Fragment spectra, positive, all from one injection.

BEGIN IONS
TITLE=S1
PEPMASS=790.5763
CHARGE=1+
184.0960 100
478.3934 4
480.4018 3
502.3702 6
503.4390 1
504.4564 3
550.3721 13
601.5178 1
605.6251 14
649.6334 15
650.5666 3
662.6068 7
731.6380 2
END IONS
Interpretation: Tentative composition C46H81NO7P+. A better scan would help confirm this. Retention time: 19.1 min.

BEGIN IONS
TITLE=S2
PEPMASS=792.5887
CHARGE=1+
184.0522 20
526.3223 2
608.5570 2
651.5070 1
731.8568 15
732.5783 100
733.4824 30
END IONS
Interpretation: Tentative composition C46H83NO7P+. A better scan would help confirm this. Retention time: 19.9 min.

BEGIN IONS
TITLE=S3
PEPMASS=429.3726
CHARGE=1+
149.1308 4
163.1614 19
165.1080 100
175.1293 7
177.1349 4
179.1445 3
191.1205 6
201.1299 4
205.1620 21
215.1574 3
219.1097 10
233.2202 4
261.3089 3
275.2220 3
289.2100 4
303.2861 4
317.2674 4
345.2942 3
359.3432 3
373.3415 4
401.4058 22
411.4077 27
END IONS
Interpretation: Composition C29H49O2+; not identified further. A better scan would help confirm this. Some main peaks are unassigned, so the spectrum may be mixed. Retention time: 18.9 min.

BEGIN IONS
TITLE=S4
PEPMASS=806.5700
146.9822 51 C2H5NaO4P+
184.0738 5
465.2390 3
467.2558 1
502.3309 1
504.3458 1
601.5204 27
623.5026 100
747.4951 54 C41H73NaO8P+ (C3H9N lost)
806.5693 33 C44H82NNaO8P+ (precursor)
END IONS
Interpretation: Likely the lipid PC 36:3 (C44H82NO8P, [M+Na]+). Confidence 0.83. Retention time: 19.1 min.

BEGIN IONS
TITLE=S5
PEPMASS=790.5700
146.9822 14 C2H5NaO4P+
585.5256 15 C39H69O3+
586.5294 2
607.5081 36
608.5114 4
731.5005 100 C41H73NaO7P+ (C3H9N lost)
732.5045 12
790.5745 19 C44H82NNaO7P+ (precursor)
END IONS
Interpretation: Ion C44H82NNaO7P+, likely [M+Na]+ of C44H82NO7P; structure open. Likely class: Glycerophospholipids. Confidence 0.77. Retention time: 19.9 min.

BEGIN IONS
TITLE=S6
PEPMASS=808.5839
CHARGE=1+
125.0000 3
146.9820 16
184.0736 100 C5H15NO4P+
602.5236 7
603.5282 1
623.5038 1
624.5051 13
625.5110 2
748.4988 3
END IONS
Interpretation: Tentatively the lipid PC 38:5 (C46H82NO8P, [M+H]+). Confidence 0.56. Retention time: 19.1 min.

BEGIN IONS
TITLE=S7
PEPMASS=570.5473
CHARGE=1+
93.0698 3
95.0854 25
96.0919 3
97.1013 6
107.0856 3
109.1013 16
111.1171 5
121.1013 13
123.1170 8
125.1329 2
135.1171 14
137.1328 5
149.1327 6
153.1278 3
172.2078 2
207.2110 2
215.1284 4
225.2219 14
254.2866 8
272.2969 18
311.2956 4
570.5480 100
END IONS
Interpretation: Low-mass fragments fit 153.1278 C10H17O+, 149.1327 C11H17+, 137.1328 C10H17+, 135.1171 C10H15+, 125.1329 C9H17+, 123.1170 C9H15+, 121.1013 C9H13+, 111.1171 C8H15+, 109.1013 C8H13+, 107.0856 C8H11+, 97.1013 C7H13+, 95.0854 C7H11+, 93.0698 C7H9+. Formula: undetermined. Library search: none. Retention time: 19.8 min.

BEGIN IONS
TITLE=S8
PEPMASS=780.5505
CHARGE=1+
95.0855 2
109.1013 2
123.1173 1
146.9821 100 C2H5NaO4P+
184.0737 21
239.2373 2
263.2375 3
441.2384 2
465.2389 7 C23H39NaO6P+
478.3308 1
502.3289 2
575.5044 50
597.4862 90
721.4791 16 C39H71NaO8P+ (C3H9N lost)
780.5532 5 C42H80NNaO8P+ (precursor)
END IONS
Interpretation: Ion C42H80NNaO8P+, likely [M+Na]+ of C42H80NO8P; structure open. Likely class: Glycerophospholipids. Confidence 0.83. Retention time: 19.3 min.

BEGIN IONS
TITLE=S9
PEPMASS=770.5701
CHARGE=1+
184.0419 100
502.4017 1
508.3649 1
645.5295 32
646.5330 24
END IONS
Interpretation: Tentative composition C43H81NO8P+. Retention time: 18.1 min.

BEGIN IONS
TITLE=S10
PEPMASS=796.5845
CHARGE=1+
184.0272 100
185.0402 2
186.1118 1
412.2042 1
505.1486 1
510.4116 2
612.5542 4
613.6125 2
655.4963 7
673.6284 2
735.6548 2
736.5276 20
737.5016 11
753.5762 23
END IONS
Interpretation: Tentative composition C45H83NO8P+. A better scan would help confirm this. Retention time: 19.8 min.

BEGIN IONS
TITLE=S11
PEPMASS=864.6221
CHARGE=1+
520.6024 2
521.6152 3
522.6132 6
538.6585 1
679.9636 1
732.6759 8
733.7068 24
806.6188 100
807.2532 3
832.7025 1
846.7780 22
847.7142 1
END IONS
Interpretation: Tentative composition C46H88NO13+. What was isolated is the M+2 isotope of that ion. Retention time: 18.4 min.

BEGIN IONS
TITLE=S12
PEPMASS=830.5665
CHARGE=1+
95.0855 1
146.9822 63 C2H5NaO4P+
339.2901 2
441.2390 2
489.2377 1
515.2545 5 C27H41NaO6P+
625.5206 26
647.5023 100
771.4954 14 C43H73NaO8P+ (C3H9N lost)
830.5699 3 C46H82NNaO8P+ (precursor)
END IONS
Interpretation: Ion C46H82NNaO8P+, likely [M+Na]+ of C46H82NO8P; structure open. Likely class: Glycerophospholipids. Confidence 0.78. Retention time: 18.8 min.

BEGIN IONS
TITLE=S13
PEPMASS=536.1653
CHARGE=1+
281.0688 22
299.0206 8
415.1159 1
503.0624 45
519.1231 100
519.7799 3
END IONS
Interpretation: Likely siloxane background ion. A better scan would help confirm this. Confidence 0.93. Retention time: 18.7 min.

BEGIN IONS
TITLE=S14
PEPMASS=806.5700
146.9822 43 C2H5NaO4P+
184.0738 3
491.2545 3
601.5206 25 C39H69O4+
623.5029 100
747.4952 57 C41H73NaO8P+ (C3H9N lost)
806.5694 33 C44H82NNaO8P+ (precursor)
END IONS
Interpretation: Likely the lipid PC 36:3 (C44H82NO8P, [M+Na]+). Confidence 0.84. Retention time: 19.5 min.

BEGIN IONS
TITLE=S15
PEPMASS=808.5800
125.0001 2
146.9822 11
184.0737 100 C5H15NO4P+
602.5242 4
603.5276 2
623.5029 3
624.5055 17
625.5095 8
748.4991 7
749.5018 4
808.5782 4 C46H83NO8P+ (precursor)
END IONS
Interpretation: Tentatively the lipid PC 38:5 (C46H82NO8P, [M+H]+). Confidence 0.56. Retention time: 19.7 min.

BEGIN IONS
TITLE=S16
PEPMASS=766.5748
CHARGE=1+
184.0759 100 C12H10NO+
480.4503 2
526.3280 11 C28H49NO6P+
625.5366 17
706.5732 4
707.6165 2
END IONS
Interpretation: Tentative composition C44H81NO7P+. Likely class: Glycerophospholipids. A better scan would help confirm this. Confidence 0.88. Retention time: 19.8 min.

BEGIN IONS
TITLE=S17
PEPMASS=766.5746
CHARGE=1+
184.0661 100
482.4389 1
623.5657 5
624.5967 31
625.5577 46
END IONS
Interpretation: Tentative composition C44H81NO7P+. Retention time: 18.6 min.

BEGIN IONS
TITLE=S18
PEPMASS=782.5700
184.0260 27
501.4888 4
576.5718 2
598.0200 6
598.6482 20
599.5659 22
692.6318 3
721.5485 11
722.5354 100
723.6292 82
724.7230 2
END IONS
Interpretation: Tentative composition C44H81NO8P+. Some main peaks are unassigned, so the spectrum may be mixed. Retention time: 18.9 min.

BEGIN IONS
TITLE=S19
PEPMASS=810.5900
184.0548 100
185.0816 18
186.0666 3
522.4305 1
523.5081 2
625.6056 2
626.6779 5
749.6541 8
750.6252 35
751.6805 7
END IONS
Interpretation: Tentative composition C46H83NO8P+. What was isolated is the M+2 isotope of that ion. Retention time: 19.1 min.

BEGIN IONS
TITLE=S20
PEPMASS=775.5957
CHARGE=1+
95.0854 1
109.1014 1
146.9821 100
184.0738 4 C5H15NO4P+
225.2218 2
272.2967 3
427.2224 2
464.3145 1
474.2980 7 C24H45NO6P+
511.3894 2
570.5484 54 C35H72NO4+
571.5499 2
592.5301 77 C37H70NO4+
593.5358 2
716.5229 23 C39H75NO8P+ (C3H9N lost)
775.5969 8 C42H84N2O8P+ (precursor)
END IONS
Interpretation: Tentative composition C42H84N2O8P+. Likely class: Glycerophospholipids. A better scan would help confirm this. Confidence 0.80. Retention time: 19.3 min.

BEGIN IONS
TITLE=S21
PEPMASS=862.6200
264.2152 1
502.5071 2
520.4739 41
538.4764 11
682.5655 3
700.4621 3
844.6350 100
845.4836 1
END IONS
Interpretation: Composition C46H88NO13+; not identified further. A better scan would help confirm this. Some main peaks are unassigned, so the spectrum may be mixed. Retention time: 18.3 min.

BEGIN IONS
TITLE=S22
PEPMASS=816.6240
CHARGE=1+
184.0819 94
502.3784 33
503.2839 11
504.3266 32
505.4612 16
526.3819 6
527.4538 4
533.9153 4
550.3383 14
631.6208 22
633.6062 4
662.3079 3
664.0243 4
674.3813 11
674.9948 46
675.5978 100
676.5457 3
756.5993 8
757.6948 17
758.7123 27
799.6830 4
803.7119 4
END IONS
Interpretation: Tentative composition C44H87N3O8P+. Another ion of the same compound would help confirm this. Retention time: 19.2 min.

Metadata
Source: Homo sapiens
MS platform: LTQ Velos ETD
Method: LC-MS/MS lipidomics positive mode
Clinical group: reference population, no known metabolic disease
Material: blood plasma
Dataset: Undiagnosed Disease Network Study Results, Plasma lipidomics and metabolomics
